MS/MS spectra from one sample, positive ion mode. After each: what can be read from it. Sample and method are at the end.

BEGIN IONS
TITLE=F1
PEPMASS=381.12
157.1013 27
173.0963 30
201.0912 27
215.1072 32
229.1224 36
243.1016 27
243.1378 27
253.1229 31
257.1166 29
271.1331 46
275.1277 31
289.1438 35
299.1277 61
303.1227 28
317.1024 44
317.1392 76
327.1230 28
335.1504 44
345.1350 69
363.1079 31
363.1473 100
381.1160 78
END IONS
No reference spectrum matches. Formula: undetermined. Small ions: 157.1013 C12H13+. RT = 248 s

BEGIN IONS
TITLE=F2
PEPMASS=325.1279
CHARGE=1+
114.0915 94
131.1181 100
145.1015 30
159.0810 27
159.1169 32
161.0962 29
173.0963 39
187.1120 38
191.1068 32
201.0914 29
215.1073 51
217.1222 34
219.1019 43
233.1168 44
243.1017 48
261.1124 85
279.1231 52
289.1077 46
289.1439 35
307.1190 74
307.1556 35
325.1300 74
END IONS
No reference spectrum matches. Formula: undetermined. Small ions: 159.1169 C12H15+, 145.1015 C11H13+, 131.1181 C6H15N2O+, 114.0915 C6H12NO+. RT = 250 s

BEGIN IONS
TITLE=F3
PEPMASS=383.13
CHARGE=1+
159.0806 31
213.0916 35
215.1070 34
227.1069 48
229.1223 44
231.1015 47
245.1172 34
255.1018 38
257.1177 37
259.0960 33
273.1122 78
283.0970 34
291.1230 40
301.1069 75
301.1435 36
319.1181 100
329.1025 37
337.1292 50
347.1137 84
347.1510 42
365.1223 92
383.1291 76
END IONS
Probably not a sample metabolite as such: calcium adduct ion, CaC18H28O4Cl+. RT = 228 s

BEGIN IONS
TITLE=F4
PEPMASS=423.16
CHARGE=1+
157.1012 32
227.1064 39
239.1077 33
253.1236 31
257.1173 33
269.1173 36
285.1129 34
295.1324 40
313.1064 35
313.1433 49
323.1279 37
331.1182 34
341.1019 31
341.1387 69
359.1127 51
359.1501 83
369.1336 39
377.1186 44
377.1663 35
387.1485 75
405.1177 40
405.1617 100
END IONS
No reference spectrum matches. Formula: undetermined. Small ions: 157.1012 C12H13+. RT = 247 s

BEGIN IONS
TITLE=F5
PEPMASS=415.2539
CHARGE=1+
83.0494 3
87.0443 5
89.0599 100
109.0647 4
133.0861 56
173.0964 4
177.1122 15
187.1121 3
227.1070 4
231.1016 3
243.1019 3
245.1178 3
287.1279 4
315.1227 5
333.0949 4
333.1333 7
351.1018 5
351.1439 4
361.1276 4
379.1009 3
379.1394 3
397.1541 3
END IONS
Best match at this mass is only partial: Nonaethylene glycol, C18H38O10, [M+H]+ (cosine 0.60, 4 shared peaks). Formula: undetermined. Small ions: 133.0861 C6H13O3+, 89.0599 C4H9O2+. RT = 228 s

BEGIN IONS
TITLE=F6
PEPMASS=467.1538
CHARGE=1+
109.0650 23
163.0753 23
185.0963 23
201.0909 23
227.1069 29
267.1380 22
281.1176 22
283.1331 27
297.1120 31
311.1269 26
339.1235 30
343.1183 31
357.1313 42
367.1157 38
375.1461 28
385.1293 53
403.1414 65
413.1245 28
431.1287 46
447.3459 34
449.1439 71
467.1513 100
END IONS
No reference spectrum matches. Formula: undetermined. Small ions: 109.0650 C7H9O+. RT = 228 s

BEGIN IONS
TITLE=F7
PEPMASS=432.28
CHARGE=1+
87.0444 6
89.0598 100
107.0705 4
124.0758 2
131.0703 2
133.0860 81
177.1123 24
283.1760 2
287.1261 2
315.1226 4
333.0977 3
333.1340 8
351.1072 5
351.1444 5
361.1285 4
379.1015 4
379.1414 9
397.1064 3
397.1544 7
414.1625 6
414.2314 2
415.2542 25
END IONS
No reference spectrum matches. Formula: undetermined. Small ions: 133.0860 C6H13O3+, 89.0598 C4H9O2+, 87.0444 C4H7O2+. RT = 230 s

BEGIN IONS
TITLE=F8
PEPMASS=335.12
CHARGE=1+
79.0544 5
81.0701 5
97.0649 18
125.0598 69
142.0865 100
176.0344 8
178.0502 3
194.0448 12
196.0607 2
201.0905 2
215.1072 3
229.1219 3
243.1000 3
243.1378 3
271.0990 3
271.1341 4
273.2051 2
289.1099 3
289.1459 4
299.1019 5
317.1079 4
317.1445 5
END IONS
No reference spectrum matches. Formula: undetermined. Small ions: 142.0865 C7H12NO2+, 125.0598 C7H9O2+, 97.0649 C6H9O+, 79.0544 C6H7+. RT = 243 s

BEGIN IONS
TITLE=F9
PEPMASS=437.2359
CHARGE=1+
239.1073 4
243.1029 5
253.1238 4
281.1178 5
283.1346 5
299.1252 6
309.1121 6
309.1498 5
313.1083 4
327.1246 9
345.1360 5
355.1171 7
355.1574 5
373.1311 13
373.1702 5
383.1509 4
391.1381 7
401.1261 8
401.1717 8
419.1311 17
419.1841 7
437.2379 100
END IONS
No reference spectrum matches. Formula: undetermined. RT = 230 s

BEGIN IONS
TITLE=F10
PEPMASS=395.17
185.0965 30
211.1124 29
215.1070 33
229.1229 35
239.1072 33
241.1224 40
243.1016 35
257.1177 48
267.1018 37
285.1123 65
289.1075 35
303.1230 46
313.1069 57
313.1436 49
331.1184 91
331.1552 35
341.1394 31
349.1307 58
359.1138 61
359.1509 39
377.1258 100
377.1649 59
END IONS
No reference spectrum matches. Formula: undetermined. RT = 236 s

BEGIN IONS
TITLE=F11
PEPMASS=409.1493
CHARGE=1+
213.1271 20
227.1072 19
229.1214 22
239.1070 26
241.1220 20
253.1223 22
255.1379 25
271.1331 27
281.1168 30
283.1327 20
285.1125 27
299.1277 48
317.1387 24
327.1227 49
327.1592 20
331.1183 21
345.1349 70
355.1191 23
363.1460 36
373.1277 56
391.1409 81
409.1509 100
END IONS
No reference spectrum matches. Formula: undetermined. RT = 244 s

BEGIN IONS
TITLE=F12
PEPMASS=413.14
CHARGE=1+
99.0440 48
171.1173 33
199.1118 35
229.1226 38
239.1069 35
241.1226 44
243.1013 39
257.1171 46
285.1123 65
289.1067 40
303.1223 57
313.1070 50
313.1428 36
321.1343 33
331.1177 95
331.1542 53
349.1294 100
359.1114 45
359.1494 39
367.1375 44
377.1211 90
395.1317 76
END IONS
Probably not a sample metabolite as such: calcium adduct ion, CaC14H31NO8S+. This scan alone may not settle the call. RT = 241 s

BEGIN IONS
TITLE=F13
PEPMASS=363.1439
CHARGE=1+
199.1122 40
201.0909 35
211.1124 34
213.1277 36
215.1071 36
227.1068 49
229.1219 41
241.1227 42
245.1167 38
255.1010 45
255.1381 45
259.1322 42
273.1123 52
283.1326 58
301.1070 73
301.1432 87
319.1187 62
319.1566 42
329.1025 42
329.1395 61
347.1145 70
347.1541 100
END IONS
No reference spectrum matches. Formula: undetermined. RT = 248 s

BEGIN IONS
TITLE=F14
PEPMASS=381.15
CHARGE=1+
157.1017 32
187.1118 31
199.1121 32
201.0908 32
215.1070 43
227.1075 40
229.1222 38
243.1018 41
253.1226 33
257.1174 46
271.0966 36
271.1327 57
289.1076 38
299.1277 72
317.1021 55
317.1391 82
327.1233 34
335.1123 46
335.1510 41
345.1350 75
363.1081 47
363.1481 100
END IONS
Probably not a sample metabolite as such: calcium adduct ion, CaC14H31NO6S+. RT = 243 s

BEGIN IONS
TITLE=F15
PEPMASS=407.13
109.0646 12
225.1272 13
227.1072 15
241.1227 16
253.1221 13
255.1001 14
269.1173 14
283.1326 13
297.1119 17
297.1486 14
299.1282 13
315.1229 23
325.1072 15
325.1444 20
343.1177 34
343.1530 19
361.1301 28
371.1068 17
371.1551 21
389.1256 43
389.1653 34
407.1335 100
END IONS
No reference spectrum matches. Formula: undetermined. Small ions: 109.0646 C7H9O+. RT = 241 s

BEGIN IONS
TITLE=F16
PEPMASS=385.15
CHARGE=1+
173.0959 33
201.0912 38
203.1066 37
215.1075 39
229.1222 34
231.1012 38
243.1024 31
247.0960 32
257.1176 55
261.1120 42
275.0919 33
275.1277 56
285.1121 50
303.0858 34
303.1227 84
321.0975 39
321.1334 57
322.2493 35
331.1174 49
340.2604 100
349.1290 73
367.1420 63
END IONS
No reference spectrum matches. Formula: undetermined. RT = 236 s

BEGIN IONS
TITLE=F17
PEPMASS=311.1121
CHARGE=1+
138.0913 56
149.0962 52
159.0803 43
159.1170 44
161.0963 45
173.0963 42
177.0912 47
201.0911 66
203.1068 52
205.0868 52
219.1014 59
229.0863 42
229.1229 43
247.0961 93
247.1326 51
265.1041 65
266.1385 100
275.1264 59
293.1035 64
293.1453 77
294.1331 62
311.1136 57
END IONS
Probably not a sample metabolite as such: calcium adduct ion, CaC9H23N2O7+. RT = 231 s

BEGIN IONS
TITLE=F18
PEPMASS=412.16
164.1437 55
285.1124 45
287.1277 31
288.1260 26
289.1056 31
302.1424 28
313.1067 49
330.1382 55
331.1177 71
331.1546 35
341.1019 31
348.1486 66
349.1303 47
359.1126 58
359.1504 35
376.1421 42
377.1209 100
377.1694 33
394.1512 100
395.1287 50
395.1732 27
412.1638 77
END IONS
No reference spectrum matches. Formula: undetermined. Small ions: 164.1437 C11H18N+. RT = 246 s

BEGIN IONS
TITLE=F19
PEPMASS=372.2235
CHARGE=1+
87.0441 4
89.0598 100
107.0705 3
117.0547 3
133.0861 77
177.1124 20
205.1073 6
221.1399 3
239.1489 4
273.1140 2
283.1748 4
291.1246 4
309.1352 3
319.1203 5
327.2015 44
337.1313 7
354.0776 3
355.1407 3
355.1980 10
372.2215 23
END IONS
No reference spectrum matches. Formula: undetermined. Small ions: 133.0861 C6H13O3+, 89.0598 C4H9O2+. RT = 237 s

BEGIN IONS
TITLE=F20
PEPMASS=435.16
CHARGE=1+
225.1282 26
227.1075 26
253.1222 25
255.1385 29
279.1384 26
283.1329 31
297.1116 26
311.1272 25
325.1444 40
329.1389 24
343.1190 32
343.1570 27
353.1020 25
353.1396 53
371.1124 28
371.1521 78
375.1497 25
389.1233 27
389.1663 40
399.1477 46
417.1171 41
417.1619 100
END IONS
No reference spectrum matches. Formula: undetermined. RT = 245 s

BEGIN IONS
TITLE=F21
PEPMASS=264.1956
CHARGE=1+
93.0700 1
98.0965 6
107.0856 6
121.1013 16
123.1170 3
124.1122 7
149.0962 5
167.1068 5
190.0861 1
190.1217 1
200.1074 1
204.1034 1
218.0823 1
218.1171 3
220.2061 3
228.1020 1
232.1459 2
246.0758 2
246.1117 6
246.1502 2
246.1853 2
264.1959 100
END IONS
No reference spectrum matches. Formula: undetermined. Small ions: 149.0962 C10H13O+, 124.1122 C8H14N+, 123.1170 C9H15+, 121.1013 C9H13+, 107.0856 C8H11+, 98.0965 C6H12N+, 93.0700 C7H9+. RT = 242 s

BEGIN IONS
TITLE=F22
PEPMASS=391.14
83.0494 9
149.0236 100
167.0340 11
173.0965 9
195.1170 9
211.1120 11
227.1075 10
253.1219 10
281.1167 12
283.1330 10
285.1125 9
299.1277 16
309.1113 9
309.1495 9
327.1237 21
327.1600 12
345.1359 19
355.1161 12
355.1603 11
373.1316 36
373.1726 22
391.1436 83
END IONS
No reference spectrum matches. Formula: undetermined. Small ions: 83.0494 C5H7O+. RT = 239 s

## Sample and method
Source given for the study: environmental samples
MS platform: Q Exactive
Method: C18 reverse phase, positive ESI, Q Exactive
Material: seawater dissolved organic matter
Extract: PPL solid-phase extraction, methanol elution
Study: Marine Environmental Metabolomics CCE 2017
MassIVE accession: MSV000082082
